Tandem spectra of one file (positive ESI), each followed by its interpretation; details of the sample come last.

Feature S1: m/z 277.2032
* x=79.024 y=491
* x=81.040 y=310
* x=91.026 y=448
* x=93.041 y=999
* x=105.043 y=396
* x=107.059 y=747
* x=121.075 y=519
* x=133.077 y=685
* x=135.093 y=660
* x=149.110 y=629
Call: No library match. Formula: undetermined. By mass alone: 121.075 C7H9N2+. Eluted at 4.8 min.

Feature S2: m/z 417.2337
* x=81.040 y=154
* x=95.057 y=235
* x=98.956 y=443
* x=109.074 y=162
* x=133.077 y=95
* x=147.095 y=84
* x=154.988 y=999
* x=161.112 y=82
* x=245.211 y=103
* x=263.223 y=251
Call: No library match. Formula: undetermined. Eluted at 4.9 min.

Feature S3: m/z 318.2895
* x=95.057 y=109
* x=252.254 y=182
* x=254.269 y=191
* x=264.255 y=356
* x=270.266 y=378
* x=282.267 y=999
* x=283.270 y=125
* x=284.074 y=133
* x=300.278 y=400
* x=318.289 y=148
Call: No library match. Formula: undetermined. Precursor loses H2O to 300.278, 2 H2O to 282.267. Eluted at 4.9 min.

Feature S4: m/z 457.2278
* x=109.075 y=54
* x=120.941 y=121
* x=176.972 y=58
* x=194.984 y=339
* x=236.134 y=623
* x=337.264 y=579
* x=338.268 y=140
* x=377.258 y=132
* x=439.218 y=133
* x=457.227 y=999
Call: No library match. Formula: undetermined. Precursor loses H2O to 439.218. Eluted at 5.0 min.

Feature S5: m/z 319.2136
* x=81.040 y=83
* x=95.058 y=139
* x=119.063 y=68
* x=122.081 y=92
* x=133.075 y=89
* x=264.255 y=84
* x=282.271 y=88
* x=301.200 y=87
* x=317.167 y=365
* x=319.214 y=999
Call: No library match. Formula: undetermined. By mass alone: 133.075 C8H9N2+. Eluted at 5.1 min.

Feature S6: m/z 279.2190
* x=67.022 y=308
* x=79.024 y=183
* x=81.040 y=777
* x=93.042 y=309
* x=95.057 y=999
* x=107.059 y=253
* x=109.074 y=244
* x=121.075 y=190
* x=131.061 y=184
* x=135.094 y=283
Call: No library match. Formula: undetermined. By mass alone: 121.075 C7H9N2+. Eluted at 5.1 min.

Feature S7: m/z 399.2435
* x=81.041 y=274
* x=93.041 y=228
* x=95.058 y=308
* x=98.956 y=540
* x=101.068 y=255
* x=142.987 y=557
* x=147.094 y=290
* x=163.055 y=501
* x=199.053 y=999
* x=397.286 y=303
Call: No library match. Formula: undetermined. By mass alone: 163.055 C13H7+. Eluted at 5.2 min.

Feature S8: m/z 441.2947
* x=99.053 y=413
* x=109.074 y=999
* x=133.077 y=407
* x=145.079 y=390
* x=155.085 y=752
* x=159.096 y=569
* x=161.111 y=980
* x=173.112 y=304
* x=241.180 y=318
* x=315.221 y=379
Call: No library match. Formula: undetermined. By mass alone: 155.085 C12H11+. Eluted at 5.3 min.

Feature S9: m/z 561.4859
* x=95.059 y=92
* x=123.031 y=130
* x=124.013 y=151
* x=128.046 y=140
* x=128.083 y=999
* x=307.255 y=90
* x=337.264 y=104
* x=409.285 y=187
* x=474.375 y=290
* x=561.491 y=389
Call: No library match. Formula: undetermined. Eluted at 5.3 min.

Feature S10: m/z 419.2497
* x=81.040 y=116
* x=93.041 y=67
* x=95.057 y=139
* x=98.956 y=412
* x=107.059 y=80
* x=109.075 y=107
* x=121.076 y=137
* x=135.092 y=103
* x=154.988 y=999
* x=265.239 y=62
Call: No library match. Formula: undetermined. By mass alone: 135.092 C8H11N2+, 121.076 C7H9N2+. Eluted at 5.4 min.

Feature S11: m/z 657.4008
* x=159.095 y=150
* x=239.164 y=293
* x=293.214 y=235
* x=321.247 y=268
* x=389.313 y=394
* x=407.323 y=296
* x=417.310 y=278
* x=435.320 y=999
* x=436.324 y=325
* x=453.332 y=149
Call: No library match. Formula: undetermined. Eluted at 5.4 min.

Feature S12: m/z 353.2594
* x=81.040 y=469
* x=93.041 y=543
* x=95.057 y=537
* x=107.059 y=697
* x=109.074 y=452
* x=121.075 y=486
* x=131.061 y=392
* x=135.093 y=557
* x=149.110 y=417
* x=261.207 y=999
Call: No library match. Formula: undetermined. By mass alone: 121.075 C7H9N2+. Eluted at 5.4 min.

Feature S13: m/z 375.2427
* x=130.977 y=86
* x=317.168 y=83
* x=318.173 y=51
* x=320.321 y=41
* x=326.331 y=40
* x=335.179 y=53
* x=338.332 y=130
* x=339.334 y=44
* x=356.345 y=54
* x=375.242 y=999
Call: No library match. Formula: undetermined. Eluted at 5.5 min.

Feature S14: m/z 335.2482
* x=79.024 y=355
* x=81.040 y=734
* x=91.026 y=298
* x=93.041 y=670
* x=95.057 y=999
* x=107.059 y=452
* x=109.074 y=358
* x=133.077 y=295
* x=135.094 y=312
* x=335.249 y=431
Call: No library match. Formula: undetermined. Eluted at 5.5 min.

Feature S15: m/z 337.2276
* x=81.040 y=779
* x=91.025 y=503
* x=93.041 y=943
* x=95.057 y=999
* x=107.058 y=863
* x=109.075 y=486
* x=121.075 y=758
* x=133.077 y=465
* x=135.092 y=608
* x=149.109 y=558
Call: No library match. Formula: undetermined. By mass alone: 135.092 C8H11N2+, 121.075 C7H9N2+. Eluted at 5.6 min.

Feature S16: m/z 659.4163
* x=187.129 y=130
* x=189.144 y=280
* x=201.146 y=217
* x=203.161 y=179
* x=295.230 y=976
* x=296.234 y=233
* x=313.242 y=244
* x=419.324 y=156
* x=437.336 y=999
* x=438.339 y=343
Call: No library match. Formula: undetermined. Eluted at 5.6 min.

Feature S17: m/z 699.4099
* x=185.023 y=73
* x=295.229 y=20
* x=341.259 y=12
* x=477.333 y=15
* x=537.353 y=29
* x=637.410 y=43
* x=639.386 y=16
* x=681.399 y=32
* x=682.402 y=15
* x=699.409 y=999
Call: Ion C38H60NaO10+, likely [M+Na]+ of C38H60O10; structure open. Eluted at 5.6 min.
Annotated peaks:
  477.333 C30H46NaO3+
  537.353 C32H50NaO5+
  637.410 C37H58NaO7+
  639.386 C36H56NaO8+
  681.399 C38H58NaO9+
  699.409 precursor
Ranked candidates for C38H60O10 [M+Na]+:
  0.29 Hebelomic acid E, CC(=O)OC1C(OC(=O)CC(C)(O)CC(=O)O)CC2(C)C3=C(CCC2C1(C)C)C1(C)CCC(C2CCC(C(C)(C)O)OC2O)C1(C)CC3
  0.16 CC(=O)OC1C(OC(=O)CC(C)(O)CC(=O)O)CC2(C)C3=C(CCC2C1(C)C)C1(C)CCC(C(C)CCC(=O)C(C)(C)O)C1(C)C(O)C3
  0.55 something else

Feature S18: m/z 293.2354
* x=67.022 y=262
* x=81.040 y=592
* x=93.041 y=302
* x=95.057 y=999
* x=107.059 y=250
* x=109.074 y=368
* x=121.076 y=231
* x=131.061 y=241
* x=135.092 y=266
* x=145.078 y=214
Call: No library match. Formula: undetermined. Eluted at 5.7 min.

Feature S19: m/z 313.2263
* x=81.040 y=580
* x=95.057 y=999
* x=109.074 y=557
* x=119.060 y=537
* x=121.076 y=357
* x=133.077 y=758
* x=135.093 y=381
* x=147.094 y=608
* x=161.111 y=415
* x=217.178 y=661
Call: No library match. Formula: undetermined. By mass alone: 121.076 C7H9N2+, 119.060 C7H7N2+. Eluted at 5.7 min.

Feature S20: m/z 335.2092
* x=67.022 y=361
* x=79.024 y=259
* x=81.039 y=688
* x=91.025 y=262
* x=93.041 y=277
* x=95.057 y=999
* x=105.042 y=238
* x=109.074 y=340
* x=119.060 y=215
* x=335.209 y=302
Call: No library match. Formula: undetermined. By mass alone: 119.060 C7H7N2+. Eluted at 5.7 min.

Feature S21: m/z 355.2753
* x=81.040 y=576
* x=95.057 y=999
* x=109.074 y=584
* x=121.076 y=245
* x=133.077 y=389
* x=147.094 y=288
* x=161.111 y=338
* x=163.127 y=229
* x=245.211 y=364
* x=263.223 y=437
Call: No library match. Formula: undetermined. By mass alone: 121.076 C7H9N2+. Eluted at 5.7 min.

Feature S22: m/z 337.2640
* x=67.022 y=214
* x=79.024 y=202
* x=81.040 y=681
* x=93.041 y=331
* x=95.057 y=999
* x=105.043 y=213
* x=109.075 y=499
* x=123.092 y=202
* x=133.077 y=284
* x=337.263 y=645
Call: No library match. Formula: undetermined. By mass alone: 123.092 C7H11N2+. Eluted at 5.8 min.

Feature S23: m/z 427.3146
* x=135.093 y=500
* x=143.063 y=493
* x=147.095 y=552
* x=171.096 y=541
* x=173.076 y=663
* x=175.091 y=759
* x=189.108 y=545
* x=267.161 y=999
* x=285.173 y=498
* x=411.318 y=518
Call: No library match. Formula: undetermined. Eluted at 5.8 min.

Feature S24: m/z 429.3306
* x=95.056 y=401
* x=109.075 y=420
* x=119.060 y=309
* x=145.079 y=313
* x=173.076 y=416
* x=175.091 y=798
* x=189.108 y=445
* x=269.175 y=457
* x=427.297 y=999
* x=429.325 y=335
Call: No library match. Formula: undetermined. By mass alone: 119.060 C7H7N2+. Eluted at 5.9 min.

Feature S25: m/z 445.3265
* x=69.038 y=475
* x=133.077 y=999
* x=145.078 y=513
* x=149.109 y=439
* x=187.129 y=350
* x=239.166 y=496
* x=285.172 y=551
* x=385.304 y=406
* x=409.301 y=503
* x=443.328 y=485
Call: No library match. Formula: undetermined. Precursor loses C2H4O2 to 385.304. Eluted at 5.9 min.

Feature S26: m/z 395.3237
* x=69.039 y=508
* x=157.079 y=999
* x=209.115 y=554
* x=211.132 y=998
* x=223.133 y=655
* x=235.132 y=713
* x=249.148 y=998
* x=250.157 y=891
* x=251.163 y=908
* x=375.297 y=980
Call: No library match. Formula: undetermined. Eluted at 5.9 min.

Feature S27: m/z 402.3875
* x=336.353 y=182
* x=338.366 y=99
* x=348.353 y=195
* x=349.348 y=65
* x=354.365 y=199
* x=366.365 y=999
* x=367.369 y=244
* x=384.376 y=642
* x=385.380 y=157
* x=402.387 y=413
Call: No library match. Formula: undetermined. Precursor loses H2O to 384.376, 2 H2O to 366.365. Eluted at 5.9 min.

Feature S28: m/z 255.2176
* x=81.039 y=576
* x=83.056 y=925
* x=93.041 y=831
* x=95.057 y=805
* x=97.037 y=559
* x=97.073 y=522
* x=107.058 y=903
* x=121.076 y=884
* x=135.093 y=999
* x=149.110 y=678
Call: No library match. Formula: undetermined. Eluted at 6.0 min.

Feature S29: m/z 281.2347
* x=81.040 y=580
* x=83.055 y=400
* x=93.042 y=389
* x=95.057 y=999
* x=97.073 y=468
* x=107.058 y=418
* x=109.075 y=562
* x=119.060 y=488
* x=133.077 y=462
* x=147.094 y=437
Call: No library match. Formula: undetermined. Eluted at 6.0 min.

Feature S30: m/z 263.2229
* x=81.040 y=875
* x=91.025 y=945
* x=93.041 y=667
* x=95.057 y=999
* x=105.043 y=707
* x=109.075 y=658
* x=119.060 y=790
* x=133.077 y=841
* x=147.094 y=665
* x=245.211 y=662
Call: Tentative composition C14H31O4+. May be an in-source fragment. Much of the strong signal is not assigned to this ion. Eluted at 6.1 min.

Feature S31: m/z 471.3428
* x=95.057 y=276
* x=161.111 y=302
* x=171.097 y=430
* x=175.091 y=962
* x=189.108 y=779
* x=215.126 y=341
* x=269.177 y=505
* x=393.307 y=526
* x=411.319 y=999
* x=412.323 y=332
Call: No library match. Formula: undetermined. Precursor loses C2H4O2 to 411.319. Eluted at 6.2 min.

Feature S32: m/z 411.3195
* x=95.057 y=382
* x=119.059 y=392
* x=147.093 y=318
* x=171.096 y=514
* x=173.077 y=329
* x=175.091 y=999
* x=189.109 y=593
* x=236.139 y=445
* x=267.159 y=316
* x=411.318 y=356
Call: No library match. Formula: undetermined. Eluted at 6.2 min.

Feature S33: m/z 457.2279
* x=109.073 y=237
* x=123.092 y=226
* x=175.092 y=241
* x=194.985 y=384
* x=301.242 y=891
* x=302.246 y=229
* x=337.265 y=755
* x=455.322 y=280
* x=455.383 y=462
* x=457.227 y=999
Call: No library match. Formula: undetermined. By mass alone: 123.092 C7H11N2+. Eluted at 6.2 min.

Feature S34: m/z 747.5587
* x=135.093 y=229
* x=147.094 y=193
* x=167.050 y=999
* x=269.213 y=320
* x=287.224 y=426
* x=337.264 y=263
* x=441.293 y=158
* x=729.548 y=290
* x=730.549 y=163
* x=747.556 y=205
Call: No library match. Formula: undetermined. Precursor loses H2O to 729.548. Eluted at 6.3 min.

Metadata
Species: Aureoboletus mirabilis
Acquired on: impact HD
This injection: material: mushroom fruiting body tissue; extract: methanol; setting: wild collected, mushroom festival, rural
Project: Mount Pisgah Mushrooms 2019 Samples
Tags: Mushrooms, Mount Pisgah
Repository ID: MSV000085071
